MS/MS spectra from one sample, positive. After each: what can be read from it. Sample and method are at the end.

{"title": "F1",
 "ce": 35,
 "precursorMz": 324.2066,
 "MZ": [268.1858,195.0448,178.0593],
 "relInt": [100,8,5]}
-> Tentative composition C20H26N3O+. This scan alone may not settle the call. Much of the strong signal is not assigned to this ion. Retention time: 23.7 min.

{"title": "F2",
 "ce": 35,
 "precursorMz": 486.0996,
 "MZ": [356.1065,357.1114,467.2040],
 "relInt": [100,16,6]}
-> Tentative formulas, best first: C27H20NO6S+, score 0.10. Retention time: 24.4 min.

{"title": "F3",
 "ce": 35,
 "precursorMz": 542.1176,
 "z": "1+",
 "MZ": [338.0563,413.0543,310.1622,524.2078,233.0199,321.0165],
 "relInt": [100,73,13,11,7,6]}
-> Tentative formulas, best first: C19H28NO15S+, score 0.21. Retention time: 24.5 min.

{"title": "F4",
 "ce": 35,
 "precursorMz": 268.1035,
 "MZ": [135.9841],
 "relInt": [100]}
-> Tentative composition C10H14N5O4+. This scan alone may not settle the call. Much of the strong signal is not assigned to this ion. Retention time: 24.6 min.

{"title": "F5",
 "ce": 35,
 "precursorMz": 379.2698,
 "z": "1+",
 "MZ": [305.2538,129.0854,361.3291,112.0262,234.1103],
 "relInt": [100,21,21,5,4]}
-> Tentative formulas, best first: C20H35N4O3+, score 0.29. Retention time: 25.4 min.

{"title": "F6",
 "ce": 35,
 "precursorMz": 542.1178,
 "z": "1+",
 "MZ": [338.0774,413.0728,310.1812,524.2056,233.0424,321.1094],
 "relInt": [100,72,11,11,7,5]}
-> Tentative formulas, best first: C24H26NNaO10P+, score 0.13. Retention time: 26.2 min.

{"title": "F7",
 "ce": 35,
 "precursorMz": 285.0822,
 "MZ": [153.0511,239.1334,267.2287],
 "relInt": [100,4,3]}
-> Tentative formulas, best first: C10H13N4O6+, score 0.21. Retention time: 26.6 min.

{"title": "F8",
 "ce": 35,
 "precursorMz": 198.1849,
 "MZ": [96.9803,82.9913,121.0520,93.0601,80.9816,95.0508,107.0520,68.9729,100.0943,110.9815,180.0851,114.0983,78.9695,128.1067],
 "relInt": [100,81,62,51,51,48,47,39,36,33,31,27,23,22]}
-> Not annotated. Retention time: 26.9 min.

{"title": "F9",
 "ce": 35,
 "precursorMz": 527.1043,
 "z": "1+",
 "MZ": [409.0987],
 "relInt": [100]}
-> Tentative formulas, best first: C33H20O5P+, score 0.66; C22H23O15+, score 0.34. The first would be C33H19O5P as [M+H]+. Retention time: 27.8 min.

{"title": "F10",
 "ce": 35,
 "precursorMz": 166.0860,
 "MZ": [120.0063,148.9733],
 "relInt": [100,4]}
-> Tentative composition C9H12NO2+. Much of the strong signal is not assigned to this ion. Retention time: 28.5 min.

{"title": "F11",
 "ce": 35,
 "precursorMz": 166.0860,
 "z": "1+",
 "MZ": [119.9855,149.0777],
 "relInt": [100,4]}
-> Tentative composition C9H12NO2+. This scan alone may not settle the call. Much of the strong signal is not assigned to this ion. Retention time: 28.8 min.

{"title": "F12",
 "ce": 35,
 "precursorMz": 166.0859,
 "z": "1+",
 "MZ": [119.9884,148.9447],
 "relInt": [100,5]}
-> Tentative composition C9H12NO2+. This scan alone may not settle the call. Much of the strong signal is not assigned to this ion. Retention time: 28.9 min.

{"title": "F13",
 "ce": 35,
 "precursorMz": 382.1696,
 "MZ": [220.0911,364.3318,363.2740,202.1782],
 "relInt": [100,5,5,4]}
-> Not annotated. Retention time: 29.0 min.

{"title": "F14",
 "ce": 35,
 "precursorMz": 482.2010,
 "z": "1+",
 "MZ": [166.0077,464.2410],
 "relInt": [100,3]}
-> Unassigned. Retention time: 29.1 min.

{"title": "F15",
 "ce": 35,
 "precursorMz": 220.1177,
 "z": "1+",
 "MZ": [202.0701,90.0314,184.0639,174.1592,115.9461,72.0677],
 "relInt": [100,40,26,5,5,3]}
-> Tentative composition C9H18NO5+. This scan alone may not settle the call. Much of the strong signal is not assigned to this ion. Retention time: 29.7 min.

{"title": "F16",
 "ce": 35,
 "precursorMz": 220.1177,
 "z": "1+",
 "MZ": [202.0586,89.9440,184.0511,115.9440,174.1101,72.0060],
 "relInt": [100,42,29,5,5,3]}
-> Tentative composition C9H18NO5+. This scan alone may not settle the call. Much of the strong signal is not assigned to this ion. Retention time: 30.1 min.

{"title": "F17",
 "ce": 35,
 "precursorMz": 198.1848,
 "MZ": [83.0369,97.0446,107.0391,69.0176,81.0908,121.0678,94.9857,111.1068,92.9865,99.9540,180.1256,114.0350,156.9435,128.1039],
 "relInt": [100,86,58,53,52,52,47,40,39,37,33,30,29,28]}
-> Tentative composition C12H24NO+. Much of the strong signal is not assigned to this ion. Retention time: 30.3 min.

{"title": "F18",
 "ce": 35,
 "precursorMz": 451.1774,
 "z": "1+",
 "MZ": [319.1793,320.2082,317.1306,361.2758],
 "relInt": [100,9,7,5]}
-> Tentative formulas, best first: C22H28N4NaO3S+, score 0.19. Retention time: 31.1 min.

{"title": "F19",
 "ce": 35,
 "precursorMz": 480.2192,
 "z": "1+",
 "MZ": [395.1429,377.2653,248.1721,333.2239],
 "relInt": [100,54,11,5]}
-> Tentative formulas, best first: C20H38N3O6S2+, score 0.50. The first would be C20H37N3O6S2 as [M+H]+. Retention time: 31.9 min.

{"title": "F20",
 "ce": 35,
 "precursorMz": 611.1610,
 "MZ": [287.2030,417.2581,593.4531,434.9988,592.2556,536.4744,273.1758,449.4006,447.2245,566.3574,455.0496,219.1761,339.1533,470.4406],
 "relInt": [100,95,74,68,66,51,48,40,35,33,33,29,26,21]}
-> Tentative composition C27H31O16+. This scan alone may not settle the call. Much of the strong signal is not assigned to this ion. Retention time: 32.3 min.

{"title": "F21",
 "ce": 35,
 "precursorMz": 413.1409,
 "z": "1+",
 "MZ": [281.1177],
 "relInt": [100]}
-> Tentative composition C15H21N6O8+. This scan alone may not settle the call. Retention time: 32.5 min.

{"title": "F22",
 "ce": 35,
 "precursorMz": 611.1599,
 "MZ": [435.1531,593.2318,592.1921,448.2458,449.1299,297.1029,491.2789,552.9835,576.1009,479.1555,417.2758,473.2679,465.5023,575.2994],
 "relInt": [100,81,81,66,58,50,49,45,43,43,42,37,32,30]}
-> Tentative composition C27H31O16+. Much of the strong signal is not assigned to this ion. Retention time: 32.7 min.

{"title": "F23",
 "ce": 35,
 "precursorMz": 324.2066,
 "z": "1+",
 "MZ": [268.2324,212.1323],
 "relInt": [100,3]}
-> Tentative composition C20H26N3O+. This scan alone may not settle the call. Much of the strong signal is not assigned to this ion. Retention time: 33.4 min.

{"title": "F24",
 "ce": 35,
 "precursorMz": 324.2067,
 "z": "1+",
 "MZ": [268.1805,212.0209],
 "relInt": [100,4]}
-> Tentative composition C20H26N3O+. Estimated probability 0.89. Retention time: 33.5 min.
Peak assignments: 268.1805: C17H22N3+

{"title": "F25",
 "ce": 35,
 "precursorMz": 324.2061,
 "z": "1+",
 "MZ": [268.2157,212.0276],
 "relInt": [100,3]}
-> Tentative composition C20H26N3O+. This scan alone may not settle the call. Much of the strong signal is not assigned to this ion. Retention time: 34.5 min.

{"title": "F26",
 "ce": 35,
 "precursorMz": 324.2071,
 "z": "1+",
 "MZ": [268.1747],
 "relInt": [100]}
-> Tentative composition C20H26N3O+. This scan alone may not settle the call. Much of the strong signal is not assigned to this ion. Retention time: 34.8 min.

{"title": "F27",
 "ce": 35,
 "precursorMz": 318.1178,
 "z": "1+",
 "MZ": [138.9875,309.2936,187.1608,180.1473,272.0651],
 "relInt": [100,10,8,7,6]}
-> Tentative formulas, best first: C13H20NO8+, score 0.09. Retention time: 35.0 min.

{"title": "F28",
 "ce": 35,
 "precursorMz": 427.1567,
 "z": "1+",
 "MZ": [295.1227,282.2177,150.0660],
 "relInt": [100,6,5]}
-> Tentative composition C18H28NaO10+. This scan alone may not settle the call. Much of the strong signal is not assigned to this ion. Retention time: 35.5 min.

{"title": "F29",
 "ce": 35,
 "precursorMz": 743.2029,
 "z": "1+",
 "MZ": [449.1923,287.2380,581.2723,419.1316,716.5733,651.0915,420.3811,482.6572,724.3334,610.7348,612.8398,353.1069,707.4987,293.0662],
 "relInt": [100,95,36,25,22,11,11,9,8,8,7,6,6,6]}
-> Tentative composition C32H39O20+. Retention time: 35.6 min.

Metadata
Listed for the study as a whole: Petroselinum crispum, blank sample
Acquired on: LTQ-FT (Thermo Fisher Scientific)
Sample metadata: tissue: root; organism: Petroselinum crispum; cultivar: Paramount
Data set: LC-MS analysis of parsley
Repository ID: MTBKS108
